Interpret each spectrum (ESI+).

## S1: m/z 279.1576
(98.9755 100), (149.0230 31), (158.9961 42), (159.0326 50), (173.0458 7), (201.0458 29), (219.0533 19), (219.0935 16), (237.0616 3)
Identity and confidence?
Reads as calcium adduct ion (CaC10H27N2O4+). Estimated probability 0.73. It comes off at 683 s.

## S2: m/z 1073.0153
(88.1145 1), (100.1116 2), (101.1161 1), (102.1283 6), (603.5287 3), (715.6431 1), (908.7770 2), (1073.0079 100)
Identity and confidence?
Low-mass fragments fit 102.1283 C6H16N+, 100.1116 C6H14N+. It comes off at 696 s.

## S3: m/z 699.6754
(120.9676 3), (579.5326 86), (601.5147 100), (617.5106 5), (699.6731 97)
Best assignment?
Reads as inorganic or metal-containing ion. Estimated probability 0.80. It comes off at 803 s.

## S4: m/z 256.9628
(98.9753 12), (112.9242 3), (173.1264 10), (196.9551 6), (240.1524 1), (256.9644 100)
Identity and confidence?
Reads as inorganic or metal-containing ion. Estimated probability 0.65. It comes off at 1065 s.

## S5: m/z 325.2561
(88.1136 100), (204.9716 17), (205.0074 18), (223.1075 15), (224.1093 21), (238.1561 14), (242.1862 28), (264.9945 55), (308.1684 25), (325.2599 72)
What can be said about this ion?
Unassigned. It comes off at 1000 s.

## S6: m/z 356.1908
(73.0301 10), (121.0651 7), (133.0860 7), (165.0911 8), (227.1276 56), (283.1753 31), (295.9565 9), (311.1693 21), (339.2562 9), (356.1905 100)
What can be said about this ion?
Formula candidates: C14H30NO9+ (score 0.57, explains 55%). If C14H30NO9+: assigned ions: 311.1693 C13H27O8+, 283.1753 C12H27O7+, 227.1276 C12H19O4+, 165.0911 C10H13O2+, 133.0860 C6H13O3+, 121.0651 C8H9O+. It comes off at 870 s.

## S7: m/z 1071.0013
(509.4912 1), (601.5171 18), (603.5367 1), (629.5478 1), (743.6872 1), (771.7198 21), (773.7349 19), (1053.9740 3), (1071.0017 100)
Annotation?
Ion C69H132NO6+, likely [M+NH4]+ of C69H128O6; structure open. Estimated probability 0.90. It comes off at 737 s.
Fragment ions: m/z 1071.0017 precursor; m/z 1053.9740 C69H129O6+; m/z 773.7349 C51H97O4+; m/z 771.7198 C51H95O4+; m/z 601.5171 C39H69O4+

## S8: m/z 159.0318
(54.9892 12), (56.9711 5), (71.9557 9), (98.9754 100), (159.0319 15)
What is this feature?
Reads as inorganic or metal-containing ion. Estimated probability 0.80. It comes off at 1081 s.

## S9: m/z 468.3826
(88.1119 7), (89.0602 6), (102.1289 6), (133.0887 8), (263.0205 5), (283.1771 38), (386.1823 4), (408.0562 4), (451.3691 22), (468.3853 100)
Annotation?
Low-mass fragments fit 89.0602 C4H9O2+, 88.1119 C5H14N+. Often a marker: 89.0602 (polyethylene glycol unit); isomers are possible. It comes off at 926 s.

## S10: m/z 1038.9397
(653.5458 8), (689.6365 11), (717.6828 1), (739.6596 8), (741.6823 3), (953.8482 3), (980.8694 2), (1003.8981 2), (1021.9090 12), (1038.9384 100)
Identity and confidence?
Ion formula C67H124NO6+; adduct and structure open. It comes off at 685 s.

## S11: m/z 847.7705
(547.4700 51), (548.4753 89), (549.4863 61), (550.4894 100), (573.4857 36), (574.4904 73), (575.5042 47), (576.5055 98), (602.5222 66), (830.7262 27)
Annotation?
Ion formula probably C54H103O6+. It comes off at 846 s.

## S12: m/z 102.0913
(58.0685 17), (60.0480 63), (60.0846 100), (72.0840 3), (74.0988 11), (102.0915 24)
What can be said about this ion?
Ion formula probably C5H12NO+. It comes off at 712 s.

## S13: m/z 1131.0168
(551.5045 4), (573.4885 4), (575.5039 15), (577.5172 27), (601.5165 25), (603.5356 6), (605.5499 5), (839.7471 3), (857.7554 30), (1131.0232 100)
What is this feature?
Ion C71H136NO8+, likely [M+NH4]+ of C71H132O8; structure open. It comes off at 682 s.

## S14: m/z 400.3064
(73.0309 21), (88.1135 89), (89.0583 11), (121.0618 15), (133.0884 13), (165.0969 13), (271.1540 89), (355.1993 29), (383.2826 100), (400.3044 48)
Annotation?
Precursor loses NH3 to 383.2826. It comes off at 676 s.

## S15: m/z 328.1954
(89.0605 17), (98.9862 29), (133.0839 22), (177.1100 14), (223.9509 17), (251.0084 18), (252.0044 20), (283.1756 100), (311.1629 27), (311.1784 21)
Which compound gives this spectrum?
Precursor loses CH3NO to 283.1756. Low-mass fragments fit 89.0605 C4H9O2+. Often a marker: 89.0605 (polyethylene glycol unit); isomers are possible. It comes off at 1080 s.

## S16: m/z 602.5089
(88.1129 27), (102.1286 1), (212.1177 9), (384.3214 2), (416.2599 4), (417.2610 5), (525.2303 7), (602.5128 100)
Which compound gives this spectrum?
Low-mass fragments fit 102.1286 C6H16N+, 88.1129 C5H14N+. It comes off at 1039 s.

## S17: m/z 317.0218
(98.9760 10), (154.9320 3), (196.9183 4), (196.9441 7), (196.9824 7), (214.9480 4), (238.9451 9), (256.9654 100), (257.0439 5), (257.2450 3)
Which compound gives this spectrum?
Reads as inorganic or metal-containing ion. Estimated probability 0.80. It comes off at 1085 s.

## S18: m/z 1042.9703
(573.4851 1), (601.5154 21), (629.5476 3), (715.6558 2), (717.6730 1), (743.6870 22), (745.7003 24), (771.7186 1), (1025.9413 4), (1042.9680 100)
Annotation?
Ion formula C67H128NO6+; adduct and structure open. This scan alone may not settle the call. It comes off at 716 s.

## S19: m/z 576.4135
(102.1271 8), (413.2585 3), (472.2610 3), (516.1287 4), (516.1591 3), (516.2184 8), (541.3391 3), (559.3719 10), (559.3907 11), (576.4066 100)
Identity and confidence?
Precursor loses NH3 to 559.3907. Low-mass fragments fit 102.1271 C6H16N+. It comes off at 1001 s.

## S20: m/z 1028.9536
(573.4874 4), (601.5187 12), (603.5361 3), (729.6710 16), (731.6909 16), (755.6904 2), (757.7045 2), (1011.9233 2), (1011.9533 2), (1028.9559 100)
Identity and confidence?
Ion formula C66H126NO6+; adduct and structure open. Estimated probability 0.99. It comes off at 708 s.
Fragment ions: m/z 1028.9559 precursor; m/z 757.7045 C50H93O4+; m/z 755.6904 C50H91O4+; m/z 731.6909 C48H91O4+; m/z 603.5361 C39H71O4+; m/z 601.5187 C39H69O4+; m/z 573.4874 C37H65O4+

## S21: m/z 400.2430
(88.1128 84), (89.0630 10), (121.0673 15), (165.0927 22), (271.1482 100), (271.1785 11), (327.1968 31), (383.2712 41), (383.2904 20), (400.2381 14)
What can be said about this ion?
Low-mass fragments fit 88.1128 C5H14N+. It comes off at 689 s.

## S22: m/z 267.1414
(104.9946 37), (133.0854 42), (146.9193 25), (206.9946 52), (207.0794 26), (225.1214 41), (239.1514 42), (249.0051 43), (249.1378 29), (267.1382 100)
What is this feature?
Unassigned. It comes off at 990 s.

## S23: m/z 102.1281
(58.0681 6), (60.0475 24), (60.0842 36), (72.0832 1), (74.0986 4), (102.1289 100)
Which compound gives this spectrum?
Ion formula probably C6H16N+. It comes off at 699 s.

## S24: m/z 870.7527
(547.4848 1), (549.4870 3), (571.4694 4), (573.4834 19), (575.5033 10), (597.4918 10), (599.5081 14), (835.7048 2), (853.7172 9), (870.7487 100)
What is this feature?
Ion formula probably C53H101NNaO6+. Another ion of the same compound would help confirm this. Estimated probability 0.85. It comes off at 687 s.
Fragment ions: m/z 870.7487 precursor; m/z 573.4834 C35H66NaO4+; m/z 571.4694 C35H64NaO4+

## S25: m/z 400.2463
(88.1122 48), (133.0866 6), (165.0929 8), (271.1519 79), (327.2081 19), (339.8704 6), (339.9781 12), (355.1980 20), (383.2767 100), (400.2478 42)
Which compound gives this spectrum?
Low-mass fragments fit 133.0866 C6H13O3+, 88.1122 C5H14N+. It comes off at 1074 s.

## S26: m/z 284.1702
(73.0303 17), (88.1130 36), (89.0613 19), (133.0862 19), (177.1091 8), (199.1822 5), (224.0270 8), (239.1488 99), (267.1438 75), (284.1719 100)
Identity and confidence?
Precursor loses NH3 to 267.1438, CH3NO to 239.1488. Low-mass fragments fit 133.0862 C6H13O3+. Often a marker: 133.0862 (polyethylene glycol unit); isomers are possible. It comes off at 774 s.

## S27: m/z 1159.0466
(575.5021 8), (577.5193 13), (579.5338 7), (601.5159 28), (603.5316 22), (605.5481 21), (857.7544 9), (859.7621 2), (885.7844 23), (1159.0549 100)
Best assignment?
Ion formula C73H140NO8+; adduct and structure open. It comes off at 693 s.

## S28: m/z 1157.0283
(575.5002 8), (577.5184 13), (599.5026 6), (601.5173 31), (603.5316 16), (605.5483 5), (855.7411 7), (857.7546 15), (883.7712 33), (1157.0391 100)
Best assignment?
Ion formula probably C73H136NO8+. The selected precursor is its M+2 isotope peak. It comes off at 682 s.

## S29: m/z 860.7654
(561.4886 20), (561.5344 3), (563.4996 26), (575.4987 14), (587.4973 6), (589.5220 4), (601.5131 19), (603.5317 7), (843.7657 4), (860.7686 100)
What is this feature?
Ion formula probably C52H103NNaO6+. Another ion of the same compound would help confirm this. It comes off at 701 s.

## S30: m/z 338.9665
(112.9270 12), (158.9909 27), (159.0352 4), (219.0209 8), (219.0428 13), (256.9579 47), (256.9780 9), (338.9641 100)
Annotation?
Reads as inorganic or metal-containing ion. This scan alone may not settle the call. Estimated probability 0.78. It comes off at 1087 s.

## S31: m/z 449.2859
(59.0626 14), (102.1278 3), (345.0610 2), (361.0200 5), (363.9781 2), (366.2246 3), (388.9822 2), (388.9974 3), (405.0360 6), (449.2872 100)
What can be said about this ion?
Low-mass fragments fit 102.1278 C6H16N+. It comes off at 919 s.

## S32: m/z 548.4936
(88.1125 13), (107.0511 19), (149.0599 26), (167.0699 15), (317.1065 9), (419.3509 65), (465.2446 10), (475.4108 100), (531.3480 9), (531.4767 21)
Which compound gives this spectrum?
Low-mass fragments fit 88.1125 C5H14N+. It comes off at 829 s.

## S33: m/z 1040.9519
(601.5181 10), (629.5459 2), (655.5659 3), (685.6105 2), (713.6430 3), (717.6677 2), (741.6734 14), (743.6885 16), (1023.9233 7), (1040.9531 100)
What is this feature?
Ion formula probably C67H126NO6+. It comes off at 695 s.
Fragment ions: m/z 1040.9531 precursor; m/z 743.6885 C49H91O4+; m/z 741.6734 C49H89O4+; m/z 713.6430 C47H85O4+; m/z 685.6105 C45H81O4+; m/z 655.5659 C43H75O4+; m/z 601.5181 C39H69O4+

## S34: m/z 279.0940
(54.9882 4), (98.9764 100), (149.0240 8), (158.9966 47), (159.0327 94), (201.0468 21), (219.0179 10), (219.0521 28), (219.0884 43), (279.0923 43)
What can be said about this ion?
Reads as metal adduct ion. Estimated probability 0.62. It comes off at 1077 s.

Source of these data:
Organism: Homo sapiens
Treatment: one hour after acute exercise
Method: QTOF positive mode
Material: subcutaneous adipose tissue
Project: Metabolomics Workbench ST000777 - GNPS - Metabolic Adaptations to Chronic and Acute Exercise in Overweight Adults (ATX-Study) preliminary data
